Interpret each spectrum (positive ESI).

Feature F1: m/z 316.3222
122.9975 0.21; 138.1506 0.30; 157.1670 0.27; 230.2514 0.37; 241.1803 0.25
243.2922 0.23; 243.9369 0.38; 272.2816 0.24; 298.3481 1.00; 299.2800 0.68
Best ion formula, uncertain: C19H42NO2+. Much of the strong signal is not assigned to this ion. Retention time: 9.1 min.

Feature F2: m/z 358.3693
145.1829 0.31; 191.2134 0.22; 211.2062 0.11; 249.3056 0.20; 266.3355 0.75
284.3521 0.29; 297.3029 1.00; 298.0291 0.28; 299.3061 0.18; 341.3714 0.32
Ion formula C22H48NO2+; adduct and structure open. Retention time: 9.1 min.

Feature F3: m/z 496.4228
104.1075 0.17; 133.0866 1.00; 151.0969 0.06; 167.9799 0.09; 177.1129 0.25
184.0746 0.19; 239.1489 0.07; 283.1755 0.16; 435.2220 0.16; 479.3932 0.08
Tentatively 3,6,9,12,15,18-Hexaoxadotriacontan-1-ol, CCCCCCCCCCCCCCOCCOCCOCCOCCOCCOCCO or a related isomer (C26H54O7, [M+NH4]+). Likely class: Organooxygen compounds. Retention time: 9.1 min.
Peaks:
151.0969 = C6H15O4+
283.1755 = C12H27O7+
Chance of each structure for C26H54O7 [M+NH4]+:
3,6,9,12,15,18-Hexaoxadotriacontan-1-ol, CCCCCCCCCCCCCCOCCOCCOCCOCCOCCOCCO 41%
CCCCCCCCCCCCC(C)OCCOCCOCCOCCOCCOCCO (in silico) 7%
not listed 52%

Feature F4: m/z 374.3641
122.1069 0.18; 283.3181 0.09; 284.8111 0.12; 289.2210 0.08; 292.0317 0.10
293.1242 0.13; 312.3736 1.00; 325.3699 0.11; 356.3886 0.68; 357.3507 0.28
Best ion formula, uncertain: C22H48NO3+. Another ion of the same compound would help confirm this. Much of the strong signal is not assigned to this ion. Retention time: 9.1 min.

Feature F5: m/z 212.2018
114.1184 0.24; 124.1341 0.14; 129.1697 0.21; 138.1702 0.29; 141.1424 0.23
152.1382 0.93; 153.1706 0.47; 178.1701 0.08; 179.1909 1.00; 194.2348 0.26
Best ion formula, uncertain: C13H26NO+. A better scan would help confirm this. Much of the strong signal is not assigned to this ion. Retention time: 9.1 min.

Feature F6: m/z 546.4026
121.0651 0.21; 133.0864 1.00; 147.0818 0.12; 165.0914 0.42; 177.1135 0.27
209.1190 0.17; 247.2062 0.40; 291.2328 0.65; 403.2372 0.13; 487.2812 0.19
Tentatively CCCCCCCCCc1ccc(OCCOCCOCCOCCOCCOCCOCCO)cc1 or a related isomer (C29H52O8, [M+NH4]+). Retention time: 9.2 min.
Peaks:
121.0651 = C8H9O+
147.0818 = C10H11O+
165.0914 = C10H13O2+
209.1190 = C12H17O3+
247.2062 = C17H27O+
291.2328 = C19H31O2+
Chance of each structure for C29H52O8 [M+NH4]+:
CCCCCCCCCc1ccc(OCCOCCOCCOCCOCCOCCOCCO)cc1 21%
CCCCCCC(C)(C)c1ccc(OCCOCCOCCOCCOCCOCCOCCO)cc1 17%
not listed 62%

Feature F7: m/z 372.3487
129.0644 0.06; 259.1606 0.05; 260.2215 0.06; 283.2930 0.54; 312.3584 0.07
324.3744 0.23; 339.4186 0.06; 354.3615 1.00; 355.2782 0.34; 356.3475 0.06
Best ion formula, uncertain: C22H46NO3+. Much of the strong signal is not assigned to this ion. Retention time: 9.3 min.

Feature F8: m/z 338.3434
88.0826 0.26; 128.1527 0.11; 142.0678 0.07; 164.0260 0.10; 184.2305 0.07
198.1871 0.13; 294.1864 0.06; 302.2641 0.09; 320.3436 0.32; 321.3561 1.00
Best ion formula, uncertain: C22H44NO+. A better scan would help confirm this. Much of the strong signal is not assigned to this ion. Retention time: 9.3 min.

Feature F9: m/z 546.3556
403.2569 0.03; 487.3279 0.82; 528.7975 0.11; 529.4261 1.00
Ion formula C26H54NNaO7P+; adduct and structure open. A better scan would help confirm this. Much of the strong signal is not assigned to this ion. Retention time: 9.3 min.

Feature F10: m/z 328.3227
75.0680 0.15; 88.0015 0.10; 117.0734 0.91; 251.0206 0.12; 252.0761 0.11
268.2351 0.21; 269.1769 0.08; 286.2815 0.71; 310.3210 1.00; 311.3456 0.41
Best ion formula, uncertain: C20H42NO2+. Much of the strong signal is not assigned to this ion. Retention time: 9.3 min.

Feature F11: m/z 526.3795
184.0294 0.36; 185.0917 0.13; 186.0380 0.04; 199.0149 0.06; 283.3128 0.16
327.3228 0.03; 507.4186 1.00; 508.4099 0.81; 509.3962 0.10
Best ion formula, uncertain: C26H55NO7P+. The selected precursor is its M+2 isotope peak. Retention time: 9.4 min.

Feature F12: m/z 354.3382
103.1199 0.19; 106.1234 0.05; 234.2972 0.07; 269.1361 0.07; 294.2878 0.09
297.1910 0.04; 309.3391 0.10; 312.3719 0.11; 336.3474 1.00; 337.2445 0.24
Best ion formula, uncertain: C22H44NO2+. Much of the strong signal is not assigned to this ion. Retention time: 9.4 min.

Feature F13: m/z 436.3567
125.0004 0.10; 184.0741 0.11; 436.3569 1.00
Ion C23H51NO4P+, likely [M+H]+ of C23H50NO4P; structure open. Retention time: 9.4 min.
Peaks:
125.0004 = C2H6O4P+
184.0741 = C5H15NO4P+
436.3569 = C23H51NO4P+ (precursor)
Chance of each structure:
2-[hydroxy(octadecoxy)phosphoryl]oxyethyl-trimethylazanium, CCCCCCCCCCCCCCCCCCOP(=O)([O-])OCC[N+](C)(C)C as [M+H]+ 48%
CCCCCCCCCCCCCCCCC(C)OP(=O)(O)OCC[N+](C)(C)C as [M+H]+ 5%
not listed 47%

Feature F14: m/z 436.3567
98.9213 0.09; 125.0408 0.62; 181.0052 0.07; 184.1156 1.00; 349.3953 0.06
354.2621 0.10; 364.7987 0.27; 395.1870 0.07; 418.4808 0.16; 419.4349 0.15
Ion formula C23H51NO4P+; adduct and structure open. A better scan would help confirm this. Much of the strong signal is not assigned to this ion. Retention time: 9.4 min.

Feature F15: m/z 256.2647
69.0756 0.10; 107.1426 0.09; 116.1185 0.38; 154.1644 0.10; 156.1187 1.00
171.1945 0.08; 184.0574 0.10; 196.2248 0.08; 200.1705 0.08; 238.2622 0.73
Best ion formula, uncertain: C16H34NO+. A better scan would help confirm this. Much of the strong signal is not assigned to this ion. Retention time: 9.4 min.

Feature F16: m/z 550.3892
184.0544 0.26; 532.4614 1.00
Best ion formula, uncertain: C28H57NO7P+. A better scan would help confirm this. Much of the strong signal is not assigned to this ion. Retention time: 9.5 min.

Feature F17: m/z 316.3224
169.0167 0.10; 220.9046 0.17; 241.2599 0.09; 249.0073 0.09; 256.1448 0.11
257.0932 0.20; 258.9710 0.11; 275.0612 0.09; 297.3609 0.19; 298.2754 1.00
Best ion formula, uncertain: C19H42NO2+. A better scan would help confirm this. Much of the strong signal is not assigned to this ion. Retention time: 9.7 min.

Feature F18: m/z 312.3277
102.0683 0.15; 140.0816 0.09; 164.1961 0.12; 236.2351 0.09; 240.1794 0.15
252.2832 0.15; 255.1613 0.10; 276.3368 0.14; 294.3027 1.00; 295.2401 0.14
Best ion formula, uncertain: C20H42NO+. A better scan would help confirm this. Much of the strong signal is not assigned to this ion. Retention time: 9.8 min.

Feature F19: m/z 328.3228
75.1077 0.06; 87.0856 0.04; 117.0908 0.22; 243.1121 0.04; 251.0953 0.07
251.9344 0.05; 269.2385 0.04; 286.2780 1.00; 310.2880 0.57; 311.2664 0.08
Best ion formula, uncertain: C20H42NO2+. A better scan would help confirm this. Much of the strong signal is not assigned to this ion. Retention time: 9.8 min.

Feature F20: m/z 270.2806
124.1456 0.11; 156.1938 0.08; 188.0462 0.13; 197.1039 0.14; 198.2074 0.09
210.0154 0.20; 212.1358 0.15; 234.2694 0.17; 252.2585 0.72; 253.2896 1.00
Best ion formula, uncertain: C17H36NO+. A better scan would help confirm this. Much of the strong signal is not assigned to this ion. Retention time: 9.8 min.

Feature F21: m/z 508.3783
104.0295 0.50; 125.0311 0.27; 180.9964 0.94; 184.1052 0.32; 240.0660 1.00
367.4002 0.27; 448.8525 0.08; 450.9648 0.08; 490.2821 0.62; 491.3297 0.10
Best ion formula, uncertain: C26H55NO6P+. Much of the strong signal is not assigned to this ion. Retention time: 9.9 min.

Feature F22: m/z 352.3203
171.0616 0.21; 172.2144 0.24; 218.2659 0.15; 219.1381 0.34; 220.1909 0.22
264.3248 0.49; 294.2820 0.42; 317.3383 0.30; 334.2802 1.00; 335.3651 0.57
Ion formula C20H43NNaO2+; adduct and structure open. Another ion of the same compound would help confirm this. Much of the strong signal is not assigned to this ion. Retention time: 9.9 min.

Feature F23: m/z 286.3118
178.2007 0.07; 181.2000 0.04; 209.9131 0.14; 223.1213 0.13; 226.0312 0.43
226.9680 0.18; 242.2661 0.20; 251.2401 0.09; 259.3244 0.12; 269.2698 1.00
Best ion formula, uncertain: C18H40NO+. A better scan would help confirm this. Much of the strong signal is not assigned to this ion. Retention time: 9.9 min.

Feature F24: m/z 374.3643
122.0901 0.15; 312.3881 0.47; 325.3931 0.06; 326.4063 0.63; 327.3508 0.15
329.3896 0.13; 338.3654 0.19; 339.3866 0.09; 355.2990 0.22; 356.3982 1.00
Best ion formula, uncertain: C22H48NO3+. Another ion of the same compound would help confirm this. Much of the strong signal is not assigned to this ion. Retention time: 9.9 min.

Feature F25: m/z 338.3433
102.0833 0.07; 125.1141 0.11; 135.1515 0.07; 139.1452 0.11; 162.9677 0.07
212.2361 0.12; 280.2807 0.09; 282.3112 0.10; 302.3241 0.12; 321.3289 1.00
Best ion formula, uncertain: C22H44NO+. A better scan would help confirm this. Much of the strong signal is not assigned to this ion. Retention time: 10.0 min.

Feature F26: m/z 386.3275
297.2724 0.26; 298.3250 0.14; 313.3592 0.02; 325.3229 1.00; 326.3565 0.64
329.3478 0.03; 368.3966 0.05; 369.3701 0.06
Best ion formula, uncertain: C22H44NO4+. A better scan would help confirm this. Much of the strong signal is not assigned to this ion. Retention time: 10.0 min.

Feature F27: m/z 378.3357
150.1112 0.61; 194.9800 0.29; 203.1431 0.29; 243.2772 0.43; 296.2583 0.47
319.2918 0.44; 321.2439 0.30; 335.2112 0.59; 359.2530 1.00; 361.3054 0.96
Ion formula C22H45NNaO2+; adduct and structure open. Another ion of the same compound would help confirm this. Much of the strong signal is not assigned to this ion. Retention time: 10.0 min.

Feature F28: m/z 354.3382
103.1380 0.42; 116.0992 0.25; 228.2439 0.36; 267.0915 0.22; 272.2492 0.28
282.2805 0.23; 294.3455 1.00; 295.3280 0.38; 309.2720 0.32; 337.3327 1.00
Best ion formula, uncertain: C22H44NO2+. Much of the strong signal is not assigned to this ion. Retention time: 10.0 min.

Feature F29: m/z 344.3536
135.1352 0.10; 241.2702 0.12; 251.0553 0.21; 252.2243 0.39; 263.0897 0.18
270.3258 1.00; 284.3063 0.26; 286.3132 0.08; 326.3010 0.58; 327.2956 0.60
Best ion formula, uncertain: C21H46NO2+. Much of the strong signal is not assigned to this ion. Retention time: 10.1 min.

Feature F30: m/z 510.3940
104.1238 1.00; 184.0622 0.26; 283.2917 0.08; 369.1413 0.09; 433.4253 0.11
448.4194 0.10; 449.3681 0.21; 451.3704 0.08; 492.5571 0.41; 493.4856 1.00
Best ion formula, uncertain: C26H57NO6P+. Much of the strong signal is not assigned to this ion. Retention time: 10.2 min.

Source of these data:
Sample origin: Homo sapiens
Instrument: LTQ Orbitrap Velos
Run details: material: cells; strain: HEK293T; time: 48 h; treatment: viral protein NSP6 plasmid
Study: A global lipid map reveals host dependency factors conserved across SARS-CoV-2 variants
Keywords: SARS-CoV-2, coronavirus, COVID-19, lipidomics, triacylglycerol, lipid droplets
